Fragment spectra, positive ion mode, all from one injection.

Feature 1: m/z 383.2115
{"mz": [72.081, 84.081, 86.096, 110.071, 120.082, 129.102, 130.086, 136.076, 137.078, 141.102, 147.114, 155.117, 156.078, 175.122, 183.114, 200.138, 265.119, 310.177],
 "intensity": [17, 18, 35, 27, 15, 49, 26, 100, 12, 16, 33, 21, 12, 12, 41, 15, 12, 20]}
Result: By mass alone: 86.096 C5H12N+, 84.081 C5H10N+, 72.081 C4H10N+. Commonly read as 86.096 (leucine or isoleucine immonium), 84.081 (lysine or pipecolate immonium), though other structures fit. No confident formula. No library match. Observed at 2.2 min.

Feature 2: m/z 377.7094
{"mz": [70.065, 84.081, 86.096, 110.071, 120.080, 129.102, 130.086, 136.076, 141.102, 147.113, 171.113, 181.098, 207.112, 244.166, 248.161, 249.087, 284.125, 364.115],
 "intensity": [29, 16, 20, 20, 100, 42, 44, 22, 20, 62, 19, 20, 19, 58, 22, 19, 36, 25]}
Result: By mass alone: 86.096 C5H12N+, 84.081 C5H10N+, 70.065 C4H8N+. Commonly read as 86.096 (leucine or isoleucine immonium), 84.081 (lysine or pipecolate immonium), 70.065 (proline immonium), though other structures fit. No confident formula. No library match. Observed at 2.2 min.

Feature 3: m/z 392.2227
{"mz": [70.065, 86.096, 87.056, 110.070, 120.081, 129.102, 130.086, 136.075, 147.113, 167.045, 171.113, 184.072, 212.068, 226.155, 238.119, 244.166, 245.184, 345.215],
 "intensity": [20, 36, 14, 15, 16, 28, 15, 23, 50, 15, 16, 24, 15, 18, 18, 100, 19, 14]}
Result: By mass alone: 87.056 C3H7N2O+, 86.096 C5H12N+, 70.065 C4H8N+. Commonly read as 70.065 (proline immonium), though other structures fit. No confident formula. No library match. Observed at 2.2 min.

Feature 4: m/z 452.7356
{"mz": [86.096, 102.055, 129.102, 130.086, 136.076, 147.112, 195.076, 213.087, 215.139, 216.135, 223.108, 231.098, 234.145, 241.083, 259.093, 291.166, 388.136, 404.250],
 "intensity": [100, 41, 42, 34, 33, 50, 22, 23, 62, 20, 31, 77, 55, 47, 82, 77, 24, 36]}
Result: By mass alone: 102.055 C4H8NO2+, 86.096 C5H12N+. Commonly read as 86.096 (leucine or isoleucine immonium), though other structures fit. No confident formula. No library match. Observed at 2.2 min.

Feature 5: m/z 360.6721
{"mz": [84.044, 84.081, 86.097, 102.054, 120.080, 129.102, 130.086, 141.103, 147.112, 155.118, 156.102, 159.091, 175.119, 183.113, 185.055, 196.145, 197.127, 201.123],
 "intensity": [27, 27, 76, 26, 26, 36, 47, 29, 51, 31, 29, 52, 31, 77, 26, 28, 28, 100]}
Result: By mass alone: 102.054 C4H8NO2+, 86.097 C5H12N+, 84.081 C5H10N+. Commonly read as 86.097 (leucine or isoleucine immonium), 84.081 (lysine or pipecolate immonium), though other structures fit. No confident formula. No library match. Observed at 2.2 min.

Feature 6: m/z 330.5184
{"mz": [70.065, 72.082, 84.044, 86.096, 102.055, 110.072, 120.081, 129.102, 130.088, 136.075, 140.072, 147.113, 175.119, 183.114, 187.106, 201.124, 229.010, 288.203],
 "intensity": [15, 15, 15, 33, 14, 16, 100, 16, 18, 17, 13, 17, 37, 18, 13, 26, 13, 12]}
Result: By mass alone: 102.055 C4H8NO2+, 86.096 C5H12N+, 72.082 C4H10N+, 70.065 C4H8N+. Commonly read as 86.096 (leucine or isoleucine immonium), 70.065 (proline immonium), though other structures fit. No confident formula. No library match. Observed at 2.3 min.

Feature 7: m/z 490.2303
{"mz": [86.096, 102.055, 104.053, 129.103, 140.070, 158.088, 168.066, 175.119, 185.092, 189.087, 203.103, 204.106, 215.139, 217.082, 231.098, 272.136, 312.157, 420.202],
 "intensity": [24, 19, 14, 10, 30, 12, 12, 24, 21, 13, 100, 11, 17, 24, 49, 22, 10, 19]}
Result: By mass alone: 102.055 C4H8NO2+, 86.096 C5H12N+. Commonly read as 86.096 (leucine or isoleucine immonium), though other structures fit. No confident formula. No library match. Observed at 2.4 min.

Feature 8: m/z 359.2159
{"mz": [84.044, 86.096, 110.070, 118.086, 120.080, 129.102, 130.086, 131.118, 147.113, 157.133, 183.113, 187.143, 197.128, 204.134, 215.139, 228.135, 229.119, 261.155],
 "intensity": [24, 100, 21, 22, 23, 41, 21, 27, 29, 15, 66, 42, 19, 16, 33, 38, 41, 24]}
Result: By mass alone: 118.086 C5H12NO2+, 86.096 C5H12N+. Commonly read as 86.096 (leucine or isoleucine immonium), though other structures fit. No confident formula. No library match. Observed at 2.6 min.

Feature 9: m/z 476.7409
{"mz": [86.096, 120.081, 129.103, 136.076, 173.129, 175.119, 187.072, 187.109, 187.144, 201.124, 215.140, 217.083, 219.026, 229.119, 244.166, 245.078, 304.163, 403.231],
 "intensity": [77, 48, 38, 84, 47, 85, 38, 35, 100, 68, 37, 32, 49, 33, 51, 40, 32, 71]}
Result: By mass alone: 86.096 C5H12N+. Commonly read as 86.096 (leucine or isoleucine immonium), though other structures fit. No confident formula. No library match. Observed at 2.7 min.

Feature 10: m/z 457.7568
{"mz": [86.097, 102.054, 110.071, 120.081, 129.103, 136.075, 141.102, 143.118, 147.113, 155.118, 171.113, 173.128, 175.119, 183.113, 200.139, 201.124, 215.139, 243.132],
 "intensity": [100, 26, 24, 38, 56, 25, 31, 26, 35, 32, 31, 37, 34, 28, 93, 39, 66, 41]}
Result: By mass alone: 102.054 C4H8NO2+, 86.097 C5H12N+. Commonly read as 86.097 (leucine or isoleucine immonium), though other structures fit. No confident formula. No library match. Observed at 2.7 min.

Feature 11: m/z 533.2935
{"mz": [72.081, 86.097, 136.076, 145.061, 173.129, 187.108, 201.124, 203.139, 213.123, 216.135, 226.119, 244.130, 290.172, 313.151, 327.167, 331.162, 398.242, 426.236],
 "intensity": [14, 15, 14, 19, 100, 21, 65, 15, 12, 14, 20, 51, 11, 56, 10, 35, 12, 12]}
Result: Ion C22H41N6O9+, likely [M+H]+ of C22H40N6O9; structure open. Estimated probability 0.75. Observed at 2.7 min.
Peak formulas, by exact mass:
- 72.081 C4H10N+
- 86.097 C5H12N+
- 145.061 C5H9N2O3+
- 173.129 C8H17N2O2+
- 187.108 C8H15N2O3+
- 201.124 C9H17N2O3+
- 203.139 C9H19N2O3+
- 213.123 C10H17N2O3+
- 216.135 C9H18N3O3+
- 226.119 C10H16N3O3+
- 244.130 C10H18N3O4+
- 331.162 C13H23N4O6+
- 426.236 C19H32N5O6+

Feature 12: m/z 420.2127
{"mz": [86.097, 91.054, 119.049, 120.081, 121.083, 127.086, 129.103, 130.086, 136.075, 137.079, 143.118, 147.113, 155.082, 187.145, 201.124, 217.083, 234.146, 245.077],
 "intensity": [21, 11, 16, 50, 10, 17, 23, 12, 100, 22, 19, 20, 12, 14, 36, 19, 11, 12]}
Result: By mass alone: 86.097 C5H12N+. Commonly read as 86.097 (leucine or isoleucine immonium), though other structures fit. Candidate ion formulas, none certain: C21H30N3O6+ (score 0.13, explains 100%). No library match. Observed at 2.8 min.

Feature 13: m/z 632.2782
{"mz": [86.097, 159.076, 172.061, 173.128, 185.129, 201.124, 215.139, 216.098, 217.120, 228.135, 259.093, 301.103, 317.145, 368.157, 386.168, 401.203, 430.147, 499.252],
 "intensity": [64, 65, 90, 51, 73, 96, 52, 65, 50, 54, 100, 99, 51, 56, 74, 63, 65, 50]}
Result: By mass alone: 86.097 C5H12N+. Commonly read as 86.097 (leucine or isoleucine immonium), though other structures fit. No confident formula. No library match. Observed at 2.8 min.

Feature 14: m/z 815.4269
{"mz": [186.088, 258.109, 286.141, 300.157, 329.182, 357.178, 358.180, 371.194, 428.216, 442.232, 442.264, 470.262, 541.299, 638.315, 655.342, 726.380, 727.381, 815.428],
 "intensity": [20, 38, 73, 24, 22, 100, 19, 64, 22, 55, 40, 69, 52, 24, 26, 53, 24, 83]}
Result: Best ion formula, uncertain: C34H59N10O13+. Estimated probability 0.69. Observed at 2.9 min.
Peak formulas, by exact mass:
- 186.088 C7H12N3O3+
- 726.380 C31H52N9O11+ (C3H7NO2 lost)
- 815.428 C34H59N10O13+ (precursor)

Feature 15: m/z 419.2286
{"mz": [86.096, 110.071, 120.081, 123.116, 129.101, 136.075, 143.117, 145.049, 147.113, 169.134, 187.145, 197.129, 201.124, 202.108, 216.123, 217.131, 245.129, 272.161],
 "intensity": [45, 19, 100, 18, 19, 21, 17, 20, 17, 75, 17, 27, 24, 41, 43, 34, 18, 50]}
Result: Ion C21H31N4O5+, likely [M+H]+ of C21H30N4O5; structure open. Estimated probability 0.75. Observed at 2.9 min.
Peak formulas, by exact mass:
- 86.096 C5H12N+
- 110.071 C5H8N3+
- 123.116 C9H15+
- 143.117 C7H15N2O+
- 169.134 C9H17N2O+
- 187.145 C9H19N2O2+
- 197.129 C10H17N2O2+
- 201.124 C9H17N2O3+
- 202.108 C9H16NO4+
- 216.123 C10H18NO4+
- 245.129 C14H17N2O2+
Possible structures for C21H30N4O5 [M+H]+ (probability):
- CC(C)C(NC(=O)C1CCCN1C(=O)C(N)Cc1ccccc1)C(=O)NCC(=O)O (in silico), p=13%
- CC(C)C(NC(=O)CNC(=O)C1CCCN1C(=O)C(N)Cc1ccccc1)C(=O)O (in silico), p=3%
- other, p=84%

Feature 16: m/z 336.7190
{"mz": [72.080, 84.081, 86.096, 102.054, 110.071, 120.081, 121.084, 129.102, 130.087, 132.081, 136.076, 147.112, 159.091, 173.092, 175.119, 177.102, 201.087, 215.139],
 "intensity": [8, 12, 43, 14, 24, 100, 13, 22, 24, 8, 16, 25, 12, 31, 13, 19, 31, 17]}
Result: By mass alone: 102.054 C4H8NO2+, 86.096 C5H12N+, 84.081 C5H10N+, 72.080 C4H10N+. Commonly read as 86.096 (leucine or isoleucine immonium), though other structures fit. No confident formula. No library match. Observed at 3.2 min.

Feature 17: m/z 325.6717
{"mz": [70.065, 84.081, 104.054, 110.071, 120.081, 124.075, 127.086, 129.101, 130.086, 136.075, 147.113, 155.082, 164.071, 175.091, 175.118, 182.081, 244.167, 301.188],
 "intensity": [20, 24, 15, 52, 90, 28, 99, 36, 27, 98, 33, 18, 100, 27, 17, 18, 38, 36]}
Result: By mass alone: 84.081 C5H10N+, 70.065 C4H8N+. Commonly read as 84.081 (lysine or pipecolate immonium), 70.065 (proline immonium), though other structures fit. No confident formula. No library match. Observed at 3.2 min.

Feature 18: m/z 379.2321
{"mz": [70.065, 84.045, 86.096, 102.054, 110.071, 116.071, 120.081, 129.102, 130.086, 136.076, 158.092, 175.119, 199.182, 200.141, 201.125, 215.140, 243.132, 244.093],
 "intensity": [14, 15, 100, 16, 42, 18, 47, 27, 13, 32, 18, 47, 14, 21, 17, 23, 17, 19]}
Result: By mass alone: 116.071 C5H10NO2+, 102.054 C4H8NO2+, 86.096 C5H12N+, 84.045 C4H6NO+, 70.065 C4H8N+. Commonly read as 86.096 (leucine or isoleucine immonium), though other structures fit. No confident formula. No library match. Observed at 3.2 min.

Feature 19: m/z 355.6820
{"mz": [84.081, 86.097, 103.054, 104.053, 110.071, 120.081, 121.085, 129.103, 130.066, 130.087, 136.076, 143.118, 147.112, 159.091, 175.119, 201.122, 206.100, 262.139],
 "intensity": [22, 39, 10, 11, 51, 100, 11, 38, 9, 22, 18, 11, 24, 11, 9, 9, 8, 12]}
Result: By mass alone: 86.097 C5H12N+, 84.081 C5H10N+. Commonly read as 86.097 (leucine or isoleucine immonium), 84.081 (lysine or pipecolate immonium), though other structures fit. No confident formula. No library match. Observed at 3.5 min.

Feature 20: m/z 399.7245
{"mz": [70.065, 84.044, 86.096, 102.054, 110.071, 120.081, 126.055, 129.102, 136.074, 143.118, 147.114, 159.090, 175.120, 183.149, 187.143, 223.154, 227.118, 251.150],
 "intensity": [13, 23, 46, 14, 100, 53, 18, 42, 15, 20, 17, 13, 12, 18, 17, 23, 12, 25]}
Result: By mass alone: 102.054 C4H8NO2+, 86.096 C5H12N+, 70.065 C4H8N+. Commonly read as 86.096 (leucine or isoleucine immonium), though other structures fit. No confident formula. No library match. Observed at 3.8 min.

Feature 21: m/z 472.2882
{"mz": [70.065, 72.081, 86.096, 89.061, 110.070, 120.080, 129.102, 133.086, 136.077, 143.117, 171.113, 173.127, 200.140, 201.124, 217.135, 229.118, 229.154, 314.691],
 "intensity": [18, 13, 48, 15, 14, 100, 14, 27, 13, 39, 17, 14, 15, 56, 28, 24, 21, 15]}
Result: By mass alone: 89.061 C4H9O2+, 86.096 C5H12N+, 72.081 C4H10N+, 70.065 C4H8N+. Commonly read as 89.061 (polyethylene glycol unit), 86.096 (leucine or isoleucine immonium), 70.065 (proline immonium), though other structures fit. No confident formula. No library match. Observed at 3.9 min.

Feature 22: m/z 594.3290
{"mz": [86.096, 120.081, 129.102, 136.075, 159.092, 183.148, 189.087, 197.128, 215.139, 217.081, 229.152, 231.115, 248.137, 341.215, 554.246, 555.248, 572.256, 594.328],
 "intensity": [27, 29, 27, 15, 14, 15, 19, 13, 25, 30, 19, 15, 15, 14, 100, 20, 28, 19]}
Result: Ion C27H49N5NaO6S+, likely [M+Na]+ of C27H49N5O6S; structure open. This ion alone may not settle the call. Estimated probability 0.88. Observed at 3.9 min.
Peak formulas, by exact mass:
- 86.096 C5H12N+
- 159.092 C10H11N2+
- 594.328 C27H49N5NaO6S+ (precursor)

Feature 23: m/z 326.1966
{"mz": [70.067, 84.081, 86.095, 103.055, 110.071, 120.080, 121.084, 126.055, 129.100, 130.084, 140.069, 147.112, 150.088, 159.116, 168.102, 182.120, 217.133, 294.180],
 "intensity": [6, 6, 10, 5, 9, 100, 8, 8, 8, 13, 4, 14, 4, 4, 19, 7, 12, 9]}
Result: By mass alone: 86.095 C5H12N+, 84.081 C5H10N+, 70.067 C4H8N+. No confident formula. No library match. Observed at 4.0 min.

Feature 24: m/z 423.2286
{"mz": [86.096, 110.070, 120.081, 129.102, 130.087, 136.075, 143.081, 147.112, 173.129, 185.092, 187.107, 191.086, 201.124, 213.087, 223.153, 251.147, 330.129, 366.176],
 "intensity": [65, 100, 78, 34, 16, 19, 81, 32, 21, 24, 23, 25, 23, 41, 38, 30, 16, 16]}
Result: By mass alone: 86.096 C5H12N+. Commonly read as 86.096 (leucine or isoleucine immonium), though other structures fit. No confident formula. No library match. Observed at 4.0 min.

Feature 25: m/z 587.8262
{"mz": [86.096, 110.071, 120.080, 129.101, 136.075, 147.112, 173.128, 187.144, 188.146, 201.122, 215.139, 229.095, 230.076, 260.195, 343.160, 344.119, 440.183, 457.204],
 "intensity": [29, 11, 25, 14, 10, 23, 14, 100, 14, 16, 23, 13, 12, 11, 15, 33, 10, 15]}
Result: By mass alone: 86.096 C5H12N+. No confident formula. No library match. Observed at 4.0 min.

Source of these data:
Sample origin: Mus musculus
MS platform: impact
Preparation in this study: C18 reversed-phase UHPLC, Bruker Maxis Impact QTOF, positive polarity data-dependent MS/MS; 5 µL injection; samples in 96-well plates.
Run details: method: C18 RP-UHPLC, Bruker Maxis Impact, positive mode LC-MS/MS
Tags: GNPS, Metabolomics, mus musculus
